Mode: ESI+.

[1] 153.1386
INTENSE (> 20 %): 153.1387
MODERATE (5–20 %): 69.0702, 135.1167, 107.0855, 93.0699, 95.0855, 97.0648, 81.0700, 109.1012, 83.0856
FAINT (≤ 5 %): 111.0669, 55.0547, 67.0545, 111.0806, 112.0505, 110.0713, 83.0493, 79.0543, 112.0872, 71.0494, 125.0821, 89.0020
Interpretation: Ion formula probably C9H17N2+. Estimated probability 0.64. Eluted at 8.8 min.
Fragment ions: 153.1387 C9H17N2+ precursor | 109.1012 C8H13+ | 107.0855 C8H11+ | 95.0855 C7H11+ | 93.0699 C7H9+ | 83.0856 C6H11+ | 81.0700 C6H9+ | 79.0543 C6H7+ | 69.0702 C5H9+ | 67.0545 C5H7+ | 55.0547 C4H7+

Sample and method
Source: Escherichia coli
Acquired on: Q Exactive
Preparation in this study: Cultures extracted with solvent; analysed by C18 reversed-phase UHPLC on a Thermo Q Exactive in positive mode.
Method: C18 RP-UHPLC positive, Q Exactive
Study: cheese cultures - Jan 2018
Tags: cheese, bacteria, fungi, untargeted
